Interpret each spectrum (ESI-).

add_spectrum(Spectrum=1, SelectedIonMz=387.2006, Ce=15, peaks=[(213.1497, 999, "C12H21O3-"), (387.2023, 688, "C19H31O8- (precursor)"), (299.1659, 443), (85.0301, 395, "C4H5O2-"), (211.1338, 377, "C12H19O3-"), (195.1375, 299, "C12H19O2-"), (113.0245, 293, "C5H5O3-"), (124.0075, 220), (281.1555, 220), (143.1074, 184, "C8H15O2-"), (214.1518, 172), (96.9592, 169), (343.1480, 166), (136.0491, 163), (301.1855, 154), (203.0729, 151, "C12H11O3-"), (260.1745, 148), (257.1554, 127, "C17H21O2-"), (372.1825, 127), (71.0131, 126, "C3H3O2-"), (313.1510, 118), (271.1703, 115, "C18H23O2-")])
Call: Best ion formula, uncertain: C19H31O8-. A better scan would help confirm this. RT = 6.2 min

add_spectrum(Spectrum=2, SelectedIonMz=541.2642, Ce=15, peaks=[(541.2640, 999, "C27H41O11- (precursor)"), (523.2524, 22, "C27H39O10- (H2O lost)"), (113.0242, 13, "C5H5O3-"), (511.2531, 11, "C26H39O10- (CH2O lost)"), (301.1797, 9, "C19H25O3-"), (335.2226, 8, "C20H31O4-"), (85.0298, 7, "C4H5O2-"), (495.2219, 7, "C25H35O10- (C2H6O lost)")])
Call: Best ion formula, uncertain: C27H41O11-. A better scan would help confirm this. RT = 6.1 min

add_spectrum(Spectrum=3, SelectedIonMz=503.1907, Ce=15, peaks=[(503.1906, 999, "C26H31O10- (precursor)"), (327.1596, 57, "C20H23O4-"), (113.0247, 41, "C5H5O3-"), (85.0288, 29, "C4H5O2-"), (485.1803, 27, "C26H29O9- (H2O lost)"), (283.1328, 17, "C18H19O3-"), (219.1387, 16, "C14H19O2-"), (443.1686, 14, "C24H27O8- (C2H4O2 lost)"), (381.1731, 10, "C23H25O5-"), (328.1652, 10), (175.0254, 8, "C6H7O6-"), (444.1698, 8), (149.0604, 6, "C9H9O2-"), (309.1489, 6, "C20H21O3-"), (369.1709, 6, "C22H25O5-"), (75.0087, 6, "C2H3O3-"), (385.1629, 6, "C22H25O6-")])
Call: Best ion formula, uncertain: C26H31O10-. RT = 6.1 min

add_spectrum(Spectrum=4, SelectedIonMz=213.0225, Ce=15, peaks=[(133.0669, 999, "C9H9O- (SO3 lost)"), (135.0800, 336), (132.0575, 149), (69.0897, 144), (134.0705, 110), (137.0628, 110), (149.0601, 96, "C9H9O2- (O2S lost)"), (146.0386, 91), (191.9588, 91), (188.0477, 77)])
Call: Best ion formula, uncertain: C9H9O4S-. A better scan would help confirm this. RT = 5.9 min

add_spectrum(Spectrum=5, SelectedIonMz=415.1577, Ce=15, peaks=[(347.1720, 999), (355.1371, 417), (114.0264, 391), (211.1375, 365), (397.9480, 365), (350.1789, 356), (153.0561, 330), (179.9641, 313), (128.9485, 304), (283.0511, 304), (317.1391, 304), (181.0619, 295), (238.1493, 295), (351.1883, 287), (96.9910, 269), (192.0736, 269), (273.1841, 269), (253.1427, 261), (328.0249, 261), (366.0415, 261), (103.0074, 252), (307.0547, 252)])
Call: Losses from the precursor: C2H4O2 to 355.1371. RT = 5.9 min

add_spectrum(Spectrum=6, SelectedIonMz=377.0691, Ce=15, peaks=[(297.1133, 999, "C18H17O4- (SO3 lost)"), (377.0678, 506, "C18H17O7S- (precursor)"), (253.1230, 497, "C17H17O2-"), (107.0503, 195, "C7H7O-"), (189.0565, 168, "C11H9O3-"), (298.1135, 145), (133.0657, 118, "C9H9O-"), (121.0656, 109, "C8H9O-"), (145.0663, 98, "C10H9O-"), (251.1085, 71, "C17H15O2-"), (348.3909, 65), (119.0490, 55, "C8H7O-"), (205.0504, 53, "C11H9O4-"), (106.0418, 50), (201.1470, 40), (202.1505, 39), (254.1257, 36), (335.3046, 34), (131.0501, 32), (89.0248, 32), (313.7295, 29), (319.1908, 28)])
Call: Best ion formula, uncertain: C18H17O7S-. This spectrum alone may not be enough to confirm it. RT = 6.2 min.
Possible structures for C18H18O7S [M-H]- (probability): Enterolactone 3''-sulfate, O=C1OCC(Cc2cccc(OS(=O)(=O)O)c2)C1Cc1cccc(O)c1 15%; Enterolactone 3'-sulfate, O=C1OCC(Cc2cccc(O)c2)C1Cc1cccc(OS(=O)(=O)O)c1 8%; not listed 77%

add_spectrum(Spectrum=7, SelectedIonMz=439.1601, Ce=15, peaks=[(219.1389, 999, "C14H19O2-"), (263.1288, 303, "C15H19O4-"), (113.0250, 251, "C5H5O3-"), (149.0606, 120, "C9H9O2-"), (193.0359, 114, "C6H9O7-"), (85.0295, 99, "C4H5O2-"), (264.1315, 80), (220.1409, 72), (439.1591, 57, "C21H27O10- (precursor)"), (151.0773, 56, "C9H11O2-"), (136.0522, 47), (163.0767, 47, "C10H11O2-"), (87.0092, 46, "C3H3O3-"), (204.1150, 42), (220.1470, 37), (150.0661, 33), (162.0699, 25), (129.0179, 25), (101.0238, 24), (265.1396, 22)])
Call: C21H27O10-; most likely C21H28O10 as [M-H]-. No structure assigned. RT = 6.1 min.
Possible structures for C21H28O10 [M-H]- (probability): gamma-CEHC glucuronide, Cc1c(OC2OC(C(=O)O)C(O)C(O)C2O)cc2c(c1C)OC(C)(CCC(=O)O)CC2 23%; Cc1c(O)cc2c(c1C)OC(C)(CCC(=O)OC1OC(C(=O)O)C(O)C(O)C1O)CC2 (in silico) 5%; not listed 72%

add_spectrum(Spectrum=8, SelectedIonMz=462.1751, Ce=15, peaks=[(271.1204, 999, "C13H19O6-"), (286.1447, 667, "C17H20NO3-"), (270.1104, 267), (272.1238, 237), (462.1771, 158, "C23H28NO9- (precursor)"), (287.1422, 151, "C21H19O-"), (113.0227, 118), (341.9770, 112), (131.0523, 101), (85.0299, 95, "C4H5O2-"), (288.1543, 77), (253.1058, 58), (241.1821, 54), (330.0916, 53), (159.0441, 48, "C10H7O2-"), (204.9789, 48), (297.1216, 46), (310.3287, 46), (71.0167, 45), (174.0874, 45), (141.0929, 44, "C8H13O2-"), (287.1489, 42)])
Call: Best ion formula, uncertain: C23H28NO9-. RT = 6.3 min

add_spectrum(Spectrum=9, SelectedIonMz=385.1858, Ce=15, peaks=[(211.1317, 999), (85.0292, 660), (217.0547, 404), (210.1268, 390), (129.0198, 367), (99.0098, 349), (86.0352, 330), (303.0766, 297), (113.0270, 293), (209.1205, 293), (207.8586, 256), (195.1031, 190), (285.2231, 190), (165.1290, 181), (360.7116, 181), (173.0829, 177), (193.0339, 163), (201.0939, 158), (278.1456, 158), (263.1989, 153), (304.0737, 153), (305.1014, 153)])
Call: Best ion formula, uncertain: C19H29O8-. Some main peaks are unassigned, so the spectrum may be mixed. RT = 5.9 min

add_spectrum(Spectrum=10, SelectedIonMz=347.1705, Ce=15, peaks=[(347.1697, 999, "C16H27O8- (precursor)"), (155.1072, 120, "C9H15O2-"), (113.0245, 79, "C5H5O3-"), (85.0294, 56, "C4H5O2-"), (75.0088, 50, "C2H3O3-"), (171.1387, 45, "C10H19O2-"), (171.1438, 35), (137.0972, 34, "C9H13O-"), (157.0141, 30, "C6H5O5-"), (116.0107, 30), (153.1311, 23), (132.0065, 20), (329.1552, 19), (272.8759, 18), (232.9350, 17), (283.0458, 17), (213.0227, 16), (138.1022, 16), (153.1266, 15), (287.1470, 15), (131.1426, 14), (259.7732, 14)])
Call: Best ion formula, uncertain: C16H27O8-. RT = 5.8 min

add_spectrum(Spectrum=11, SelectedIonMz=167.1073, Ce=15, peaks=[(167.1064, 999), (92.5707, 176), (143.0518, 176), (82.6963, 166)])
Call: Composition C10H15O2-; not identified further. A better scan would help confirm this. RT = 6.2 min

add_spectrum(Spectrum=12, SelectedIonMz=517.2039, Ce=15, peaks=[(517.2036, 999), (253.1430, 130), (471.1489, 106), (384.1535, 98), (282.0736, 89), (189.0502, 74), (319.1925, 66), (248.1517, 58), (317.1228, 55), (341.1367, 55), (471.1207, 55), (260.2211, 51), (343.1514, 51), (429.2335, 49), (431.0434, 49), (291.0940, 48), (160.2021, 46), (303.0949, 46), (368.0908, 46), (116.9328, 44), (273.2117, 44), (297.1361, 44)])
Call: Best ion formula, uncertain: C25H34NaO10-. Another ion of the same compound would help confirm this. RT = 6.1 min

add_spectrum(Spectrum=13, SelectedIonMz=383.1518, Ce=15, peaks=[(383.1510, 999, "C19H27O6S- (precursor)"), (96.9599, 470, "HO4S-"), (132.0248, 36), (141.0903, 35), (113.0238, 29, "C5H5O3-"), (225.8641, 28), (379.8795, 26), (79.9581, 25), (299.1662, 21, "C19H23O3- (H4O3S lost)"), (303.1150, 21), (261.1228, 19), (259.0649, 17), (257.1227, 16), (307.1465, 16), (286.0965, 15), (153.0908, 14), (351.2117, 13), (176.0315, 12), (111.1142, 12), (149.1329, 12), (208.0502, 12), (165.0549, 12)])
Call: C19H27O6S-; most likely C19H28O6S as [M-H]-. No structure assigned. A better scan would help confirm this. RT = 6.2 min.
Possible structures for C19H28O6S [M-H]- (probability): 3beta-sulfooxy-16alpha-hydroxy-androst-5-en-17-one, CC12CCC3C(CC=C4CC(OS(=O)(=O)O)CCC43C)C1CC(O)C2=O 20%; CC12CCC3C(C(O)C=C4CC(OS(=O)(=O)O)CCC43C)C1CCC2=O 6%; CC12CCC3C(CC=C4CC(O)(OS(=O)(=O)O)CCC43C)C1CCC2=O 5%; 11-ketoetiocholanolone sulfate, CC12CC(=O)C3C(CCC4CC(OS(=O)(=O)O)CCC43C)C1CCC2=O 5%; 19-hydroxy-17-oxoandrost-5-en-3-yl sulfuric acid, CC12CCC3C(CC=C4CC(OS(=O)(=O)O)CCC43CO)C1CCC2=O 4%; not listed 60%

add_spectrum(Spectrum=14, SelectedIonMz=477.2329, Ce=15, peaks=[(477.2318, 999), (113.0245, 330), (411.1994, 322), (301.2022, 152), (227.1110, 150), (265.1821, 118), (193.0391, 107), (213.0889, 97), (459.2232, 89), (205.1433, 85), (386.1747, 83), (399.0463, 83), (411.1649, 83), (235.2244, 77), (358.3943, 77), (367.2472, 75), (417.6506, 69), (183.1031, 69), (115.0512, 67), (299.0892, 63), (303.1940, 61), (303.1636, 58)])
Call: Best ion formula, uncertain: C22H37O11-. Another ion of the same compound would help confirm this. RT = 6.0 min

add_spectrum(Spectrum=15, SelectedIonMz=343.0857, Ce=15, peaks=[(343.0857, 999, "C15H19O7S- (precursor)"), (149.0607, 667, "C9H9O2-"), (229.0175, 617, "C9H9O5S-"), (219.1400, 398, "C14H19O2-"), (220.1420, 113), (150.0651, 79), (79.9577, 65), (231.0124, 63, "C12H7O3S-"), (137.0612, 62, "C8H9O2-"), (136.0524, 45), (165.0555, 44, "C9H9O3-"), (230.0220, 41), (204.1160, 35), (151.0764, 31, "C9H11O2-"), (85.0301, 29, "C4H5O2-"), (121.0687, 29, "C5H13OS-"), (230.0173, 28), (121.0648, 26), (263.1299, 26), (164.0509, 25), (165.0509, 23), (122.0359, 23)])
Call: [M-H]- of C15H20O7S; best candidate, uncertain: gamma-CEHC sulfate, Cc1c(OS(=O)(=O)O)cc2c(c1C)OC(C)(CCC(=O)O)CC2. RT = 6.0 min.
Possible structures for C15H20O7S [M-H]- (probability): gamma-CEHC sulfate, Cc1c(OS(=O)(=O)O)cc2c(c1C)OC(C)(CCC(=O)O)CC2 52%; not listed 48%

add_spectrum(Spectrum=16, SelectedIonMz=327.1081, Ce=15, peaks=[(151.0761, 999, "C9H11O2-"), (122.0373, 114), (152.0814, 113), (71.0122, 90), (113.0256, 75, "C5H5O3-"), (250.1461, 63), (108.0457, 50), (150.0614, 41), (202.0310, 41), (161.0276, 38), (71.0146, 36), (139.0389, 36), (132.0215, 34), (150.0685, 34), (180.0924, 34), (195.0693, 34), (72.0208, 32), (123.0443, 31), (168.9061, 30), (286.1479, 30), (99.0101, 30), (149.0603, 28)])
Call: C15H19O8-; most likely C15H20O8 as [M-H]-. No structure assigned. RT = 5.8 min

add_spectrum(Spectrum=17, SelectedIonMz=495.2224, Ce=15, peaks=[(495.2230, 999, "C25H35O10- (precursor)"), (319.1902, 66, "C19H27O4-"), (113.0256, 48, "C5H5O3-"), (193.0353, 38, "C6H9O7-"), (478.2050, 15), (435.2015, 14, "C23H31O8- (C2H4O2 lost)"), (89.0254, 13, "C3H5O3-"), (85.0304, 13, "C4H5O2-"), (477.2160, 13, "C25H33O9- (H2O lost)"), (431.2286, 13), (274.1140, 12), (273.1114, 11, "C16H17O4-"), (114.0266, 11), (251.1669, 11, "C15H23O3-"), (477.2043, 11), (279.9736, 11), (185.1195, 10, "C10H17O3-"), (95.1187, 10), (75.0078, 10, "C2H3O3-"), (83.0136, 10, "C4H3O2-"), (407.1547, 10), (175.0254, 9, "C6H7O6-")])
Call: Best ion formula, uncertain: C25H35O10-. RT = 6.1 min

add_spectrum(Spectrum=18, SelectedIonMz=297.1338, Ce=15, peaks=[(165.0909, 999, "C10H13O2-"), (297.1336, 558, "C15H21O6- (precursor)"), (191.0712, 420, "C11H11O3-"), (135.0438, 353), (253.1458, 267, "C14H21O4- (CO2 lost)"), (235.1335, 255, "C14H19O3- (CH2O3 lost)"), (217.1214, 240), (176.0485, 237), (279.1224, 206, "C15H19O5- (H2O lost)"), (151.1056, 161), (150.0674, 158), (184.0751, 154), (187.0777, 150, "C12H11O2-"), (219.0701, 150), (185.1617, 146), (280.8502, 146), (162.0632, 135), (176.1079, 128), (236.1366, 124), (211.0761, 109, "C14H11O2- (CH10O4 lost)"), (209.0801, 105), (253.1244, 105)])
Call: Best ion formula, uncertain: C15H21O6-. RT = 6.1 min

add_spectrum(Spectrum=19, SelectedIonMz=283.1185, Ce=15, peaks=[(239.1289, 999, "C13H19O4- (CO2 lost)"), (240.1353, 169), (195.1400, 118, "C12H19O2- (C2O4 lost)"), (154.1253, 108), (283.1159, 107, "C14H19O6- (precursor)"), (109.0685, 66), (105.0702, 61, "C8H9-"), (221.1656, 58), (145.0642, 57), (93.9477, 55), (188.0485, 55), (137.0970, 53, "C9H13O-"), (239.1767, 51), (218.0816, 50), (149.0977, 48, "C10H13O-"), (109.0330, 41), (149.9051, 37), (165.1292, 36), (227.0682, 36), (109.0397, 35), (241.1393, 34), (198.1164, 30)])
Call: Best ion formula, uncertain: C14H19O6-. RT = 5.9 min

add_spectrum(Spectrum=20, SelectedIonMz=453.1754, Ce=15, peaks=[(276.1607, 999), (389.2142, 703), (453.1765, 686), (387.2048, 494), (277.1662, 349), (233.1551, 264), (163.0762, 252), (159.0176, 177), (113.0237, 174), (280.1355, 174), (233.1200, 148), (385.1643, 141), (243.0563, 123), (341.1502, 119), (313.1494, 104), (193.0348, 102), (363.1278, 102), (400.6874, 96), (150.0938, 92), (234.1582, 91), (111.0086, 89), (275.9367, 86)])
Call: Best ion formula, uncertain: C22H29O10-. A better scan would help confirm this. Some main peaks are unassigned, so the spectrum may be mixed. RT = 6.1 min

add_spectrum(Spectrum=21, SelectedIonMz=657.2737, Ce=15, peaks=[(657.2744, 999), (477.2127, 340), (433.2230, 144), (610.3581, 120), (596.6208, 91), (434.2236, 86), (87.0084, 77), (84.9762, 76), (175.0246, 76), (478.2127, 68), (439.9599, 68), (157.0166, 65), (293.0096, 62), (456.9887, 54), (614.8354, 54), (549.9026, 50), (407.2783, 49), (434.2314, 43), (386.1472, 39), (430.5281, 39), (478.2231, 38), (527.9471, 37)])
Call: Composition C31H45O15-; not identified further. A better scan would help confirm this. RT = 5.9 min

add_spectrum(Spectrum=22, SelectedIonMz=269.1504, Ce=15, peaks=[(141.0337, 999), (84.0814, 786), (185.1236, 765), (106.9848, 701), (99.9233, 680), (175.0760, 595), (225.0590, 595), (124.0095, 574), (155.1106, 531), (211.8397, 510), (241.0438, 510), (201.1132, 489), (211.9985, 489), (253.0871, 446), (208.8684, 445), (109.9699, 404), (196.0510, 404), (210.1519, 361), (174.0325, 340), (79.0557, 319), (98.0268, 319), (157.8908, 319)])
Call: Composition C13H21N2O4-; not identified further. A better scan would help confirm this. Some main peaks are unassigned, so the spectrum may be mixed. RT = 6.0 min

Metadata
Mass spectrometer: Waters SYNAPT G2-S
